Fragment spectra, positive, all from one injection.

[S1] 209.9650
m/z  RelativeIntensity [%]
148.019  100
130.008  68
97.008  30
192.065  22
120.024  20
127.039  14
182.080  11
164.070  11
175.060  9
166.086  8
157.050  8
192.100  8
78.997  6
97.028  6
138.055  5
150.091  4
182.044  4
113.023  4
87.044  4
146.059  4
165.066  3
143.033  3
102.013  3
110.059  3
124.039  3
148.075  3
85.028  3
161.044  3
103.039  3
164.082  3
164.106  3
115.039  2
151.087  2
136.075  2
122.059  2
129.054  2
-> Mass differences fit SO3 to 130.008. It comes off at 0.9 min.

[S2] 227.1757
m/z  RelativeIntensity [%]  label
100.112  100  C6H14N+ (C6H9NO2 lost)
227.175  50  C12H23N2O2+ (precursor)
209.165  31  C12H21N2O+ (H2O lost)
167.070  15
181.086  8
195.065  7
149.060  7
213.178  7
121.065  6  C8H9O+ (C4H14N2O lost)
123.080  6
191.106  6
83.086  5  C6H11+ (C6H12N2O2 lost)
163.076  5
135.080  5  C9H11O+ (C3H12N2O lost)
209.081  5
93.070  5  C7H9+ (C5H14N2O2 lost)
109.065  5  C7H9O+ (C5H14N2O lost)
111.044  5  C6H7O2+ (C6H16N2 lost)
125.060  5  C7H9O2+ (C5H14N2 lost)
209.118  4
107.086  4  C8H11+ (C4H12N2O2 lost)
149.096  4  C10H13O+ (C2H10N2O lost)
121.101  4  C9H13+ (C3H10N2O2 lost)
169.087  4
141.115  4
124.076  4
139.075  3
153.055  3
163.112  3
182.154  3
151.076  3
97.065  3
167.106  3
199.180  3
95.086  3
191.071  3
-> Ion C12H23N2O2+, likely [M+H]+ of C12H22N2O2; structure open. It comes off at 4.0 min.
Chance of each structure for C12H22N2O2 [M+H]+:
10% 1,8-diazacyclotetradecane-2,7-dione, O=C1CCCCC(=O)NCCCCCCN1
90% not listed

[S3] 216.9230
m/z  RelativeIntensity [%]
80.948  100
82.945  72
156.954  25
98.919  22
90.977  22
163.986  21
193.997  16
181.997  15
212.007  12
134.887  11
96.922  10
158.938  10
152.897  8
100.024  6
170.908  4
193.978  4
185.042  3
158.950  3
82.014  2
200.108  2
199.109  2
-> Likely inorganic or metal-containing ion. It comes off at 0.6 min.

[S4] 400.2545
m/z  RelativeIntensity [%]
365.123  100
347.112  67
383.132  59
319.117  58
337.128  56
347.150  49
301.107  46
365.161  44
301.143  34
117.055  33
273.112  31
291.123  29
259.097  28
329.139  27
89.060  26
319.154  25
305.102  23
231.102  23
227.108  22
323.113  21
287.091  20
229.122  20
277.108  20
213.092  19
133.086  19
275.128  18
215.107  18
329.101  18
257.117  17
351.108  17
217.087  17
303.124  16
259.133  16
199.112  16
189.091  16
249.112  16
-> Ion C17H38NO9+, likely [M+NH4]+ of C17H34O9; structure open. Much of the strong signal is not assigned to this ion. It comes off at 4.1 min.

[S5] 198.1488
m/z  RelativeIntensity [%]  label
170.154  100  C10H20NO+ (CO lost)
91.054  87  C7H7+ (C4H13NO2 lost)
138.091  48  C8H12NO+ (C3H8O lost)
198.149  44  C11H20NO2+ (precursor)
166.086  42
152.107  30  C9H14NO+ (C2H6O lost)
124.076  29  C7H10NO+ (C4H10O lost)
121.065  23  C8H9O+ (C3H11NO lost)
180.139  14  C11H18NO+ (H2O lost)
181.086  12
88.112  10  C5H14N+ (C6H6O2 lost)
153.091  10  C9H13O2+ (C2H7N lost)
180.110  7
166.159  7
95.086  6  C7H11+ (C4H9NO2 lost)
93.070  6  C7H9+ (C4H11NO2 lost)
181.101  6
152.143  6  C10H18N+ (CH2O2 lost)
123.081  5
97.065  5  C6H9O+ (C5H11NO lost)
110.060  5  C6H8NO+ (C5H12O lost)
107.085  5  C8H11+ (C3H9NO2 lost)
120.089  5
139.075  5  C8H11O2+ (C3H9N lost)
85.065  5  C5H9O+ (C6H11NO lost)
138.063  5
106.065  4  C7H8N+ (C4H12O2 lost)
138.055  4
149.060  4
124.112  4  C8H14N+ (C3H6O2 lost)
134.105  4
110.104  4
115.075  4
124.084  4
83.049  4
82.065  3
-> Ion formula C11H20NO2+; adduct and structure open. A better scan would help confirm this. It comes off at 4.8 min.

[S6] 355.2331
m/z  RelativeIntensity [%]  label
89.060  100  C4H9O2+
133.086  86  C6H13O3+
99.081  72  C6H11O+
337.129  54
291.123  47
319.118  45
81.070  38  C6H9+
245.117  35
231.102  35
273.112  34
203.106  31
143.107  31  C8H15O2+
87.044  30  C4H7O2+
277.108  29
309.134  26
249.111  24
189.092  23  C12H13O2+ (C4H22O6 lost)
217.122  23
161.096  22  C11H13O+ (C5H22O7 lost)
173.096  22  C12H13O+ (C4H22O7 lost)
227.107  22
355.233  22  C16H35O8+ (precursor)
217.087  21
163.075  19  C10H11O2+ (C6H24O6 lost)
175.075  19  C11H11O2+ (C5H24O6 lost)
319.155  19
338.126  19
187.132  18  C10H19O3+ (C6H16O5 lost)
119.086  18  C9H11+
263.127  18
273.148  18
201.128  17
301.107  17
171.117  17  C13H15+ (C3H20O8 lost)
259.097  17
187.113  17  C13H15O+ (C3H20O7 lost)
-> Ion C16H35O8+, likely [M+H]+ of C16H34O8; structure open. It comes off at 4.5 min.

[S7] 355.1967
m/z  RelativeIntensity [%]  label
117.055  100  C5H9O3+
89.060  27  C4H9O2+
133.086  20  C6H13O3+
337.129  18
291.124  16
319.119  13
273.112  12
245.117  11
231.101  11
203.106  9
189.091  8  C12H13O2+ (C3H18O7 lost)
173.096  8  C12H13O+ (C3H18O8 lost)
277.110  8
320.116  8
217.086  7
227.107  7
309.135  7
338.125  7
175.075  7  C11H11O2+ (C4H20O7 lost)
203.070  7
219.101  7
157.101  6  C12H13+ (C3H18O9 lost)
291.088  6
301.108  6
323.123  6
109.065  6  C7H9O+
229.122  6
259.096  6
185.097  6  C13H13O+ (C2H18O8 lost)
263.128  6
319.155  6
159.080  6  C11H11O+ (C4H20O8 lost)
205.085  5
147.080  5  C10H11O+
199.111  5
161.083  5
-> Tentatively COC(=O)COCCOCCOCCOCCOCCOCCO or a related isomer (C15H30O9, [M+H]+). It comes off at 4.1 min.
Chance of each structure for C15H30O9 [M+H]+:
27% COC(=O)COCCOCCOCCOCCOCCOCCO
73% not listed

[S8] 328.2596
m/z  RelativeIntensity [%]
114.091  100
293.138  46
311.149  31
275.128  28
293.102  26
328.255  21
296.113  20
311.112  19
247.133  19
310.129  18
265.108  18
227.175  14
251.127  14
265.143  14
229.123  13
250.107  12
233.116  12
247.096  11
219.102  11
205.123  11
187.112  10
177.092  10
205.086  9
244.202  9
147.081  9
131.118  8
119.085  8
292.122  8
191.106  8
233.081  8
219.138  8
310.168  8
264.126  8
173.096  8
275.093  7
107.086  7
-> Ion formula C17H34N3O3+; adduct and structure open. A better scan would help confirm this. Much of the strong signal is not assigned to this ion. It comes off at 4.9 min.

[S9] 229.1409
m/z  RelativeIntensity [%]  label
229.141  100  C10H22NaO4+ (precursor)
169.086  18
133.101  11  C10H13+ (H9NaO4 lost)
109.065  11  C7H9O+ (C3H13NaO3 lost)
151.075  9
123.080  8
107.086  7  C8H11+ (C2H11NaO4 lost)
183.102  6
151.111  6  C10H15O+ (H7NaO3 lost)
165.091  6
179.071  5
81.070  5  C6H9+ (C4H13NaO4 lost)
119.085  5  C9H11+ (CH11NaO4 lost)
105.070  5  C8H9+ (C2H13NaO4 lost)
211.096  4
95.086  4  C7H11+ (C3H11NaO4 lost)
109.101  4  C8H13+ (C2H9NaO4 lost)
125.096  4  C8H13O+ (C2H9NaO3 lost)
197.084  4
137.060  4
193.122  3
197.117  3
155.071  3
147.117  3
161.097  3
95.049  3  C6H7O+ (C4H15NaO3 lost)
141.091  3  C8H13O2+ (C2H9NaO2 lost)
101.060  3  C5H9O2+ (C5H13NaO2 lost)
179.106  3
165.074  3
79.054  3  C6H7+ (C4H15NaO4 lost)
137.079  3
83.049  3  C5H7O+ (C5H15NaO3 lost)
193.086  3
137.096  3  C9H13O+ (CH9NaO3 lost)
93.070  3  C7H9+ (C3H13NaO4 lost)
-> Ion C10H22NaO4+, likely [M+Na]+ of C10H22O4; structure open. This ion alone may not settle the call. It comes off at 4.7 min.

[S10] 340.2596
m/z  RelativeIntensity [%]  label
114.091  100  C6H12NO+
305.138  22
323.149  20
209.165  15  C12H21N2O+ (C6H13NO2 lost)
331.254  11
96.081  11  C6H10N+
277.143  9
259.133  9
287.128  9
113.107  8  C6H13N2+
322.243  8
322.131  7
228.159  6  C12H22NO3+ (C6H12N2 lost)
308.113  6
323.112  6
287.164  5
305.175  5
322.168  5
262.110  5
305.102  5
231.138  5
124.076  5  C7H10NO+
226.191  5  C12H24N3O+ (C6H10O2 lost)
340.256  4  C18H34N3O3+ (precursor)
99.044  4  C5H7O2+
294.136  4
217.123  4
276.128  4
97.065  4  C6H9O+
191.106  4
280.119  4
95.086  4
111.080  3
217.086  3
171.117  3
304.122  3
-> Ion C18H34N3O3+, likely [M+H]+ of C18H33N3O3; structure open. It comes off at 5.2 min.
Chance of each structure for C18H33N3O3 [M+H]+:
25% O=C1CCCCCNC(=O)CCCCCNC(=O)CCCCCN1
75% not listed

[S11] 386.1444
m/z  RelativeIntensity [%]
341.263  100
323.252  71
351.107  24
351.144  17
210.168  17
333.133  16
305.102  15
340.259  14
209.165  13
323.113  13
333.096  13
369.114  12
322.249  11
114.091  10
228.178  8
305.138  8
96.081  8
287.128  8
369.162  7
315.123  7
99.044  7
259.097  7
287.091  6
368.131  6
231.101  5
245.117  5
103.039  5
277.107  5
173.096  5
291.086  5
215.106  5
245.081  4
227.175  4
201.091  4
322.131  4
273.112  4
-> Ion C17H24NO9+, likely [M+NH4]+ of C17H20O9; structure open. Much of the strong signal is not assigned to this ion. It comes off at 3.7 min.

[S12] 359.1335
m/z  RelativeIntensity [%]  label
359.132  100  C16H23O9+ (precursor)
279.207  21
100.076  20
324.114  14
341.118  13
189.091  12  C12H13O2+ (C4H10O7 lost)
220.170  10
263.092  10  C14H15O5+ (C2H8O4 lost)
147.081  10  C10H11O+
143.086  10  C11H11+
105.070  10  C8H9+
295.119  10
235.097  9  C13H15O4+ (C3H8O5 lost)
306.142  9
296.119  9
159.117  9  C12H15+
261.196  8
217.086  8  C13H13O3+ (C3H10O6 lost)
109.065  8  C7H9O+
203.071  8
342.127  8
145.101  8  C11H13+
157.101  8  C12H13+
277.108  8  C15H17O5+ (CH6O4 lost)
175.075  8  C11H11O2+ (C5H12O7 lost)
107.086  8  C8H11+
161.096  8  C11H13O+ (C5H10O8 lost)
324.149  8
131.086  8  C10H11+
281.103  7  C14H17O6+ (C2H6O3 lost)
93.070  7  C7H9+
177.091  7  C11H13O2+ (C5H10O7 lost)
135.080  7  C9H11O+
83.049  7  C5H7O+
323.114  7
163.112  7  C11H15O+ (C5H8O8 lost)
-> Tentative composition C16H23O9+. A better scan would help confirm this. It comes off at 4.5 min.

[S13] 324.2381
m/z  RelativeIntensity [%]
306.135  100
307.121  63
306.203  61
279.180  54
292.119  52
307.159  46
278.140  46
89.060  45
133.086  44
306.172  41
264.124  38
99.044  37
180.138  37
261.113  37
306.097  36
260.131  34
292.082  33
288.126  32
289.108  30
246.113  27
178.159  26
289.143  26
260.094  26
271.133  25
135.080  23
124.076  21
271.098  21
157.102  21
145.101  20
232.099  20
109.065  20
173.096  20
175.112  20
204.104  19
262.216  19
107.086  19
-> Tentative composition C15H34NO6+. This ion alone may not settle the call. It comes off at 4.6 min.

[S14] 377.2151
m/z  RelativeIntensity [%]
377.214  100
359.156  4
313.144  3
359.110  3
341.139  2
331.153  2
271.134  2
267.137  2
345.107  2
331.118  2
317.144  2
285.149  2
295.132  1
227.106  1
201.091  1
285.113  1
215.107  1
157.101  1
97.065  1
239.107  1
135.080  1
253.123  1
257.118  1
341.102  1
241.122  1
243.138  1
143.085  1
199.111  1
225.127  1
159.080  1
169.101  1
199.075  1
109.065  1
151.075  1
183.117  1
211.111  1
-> Tentative composition C16H34NaO8+. This ion alone may not settle the call. It comes off at 4.5 min.

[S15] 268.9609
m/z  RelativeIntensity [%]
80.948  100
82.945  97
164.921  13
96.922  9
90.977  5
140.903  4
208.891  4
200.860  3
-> Likely inorganic or metal-containing ion. It comes off at 0.6 min.

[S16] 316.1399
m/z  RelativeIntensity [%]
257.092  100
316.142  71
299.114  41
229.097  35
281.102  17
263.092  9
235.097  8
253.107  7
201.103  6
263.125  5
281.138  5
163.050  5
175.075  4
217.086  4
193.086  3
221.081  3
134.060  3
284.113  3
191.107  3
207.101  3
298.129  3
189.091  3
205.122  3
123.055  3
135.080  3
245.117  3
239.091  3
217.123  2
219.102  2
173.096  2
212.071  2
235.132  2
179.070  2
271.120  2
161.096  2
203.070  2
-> Mass differences fit NH3 to 299.114, H2O + NH3 to 281.102. It comes off at 3.6 min.

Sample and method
Source given for the study: environmental samples
Instrument: Q Exactive
Setting: dark incubation experiment
Material: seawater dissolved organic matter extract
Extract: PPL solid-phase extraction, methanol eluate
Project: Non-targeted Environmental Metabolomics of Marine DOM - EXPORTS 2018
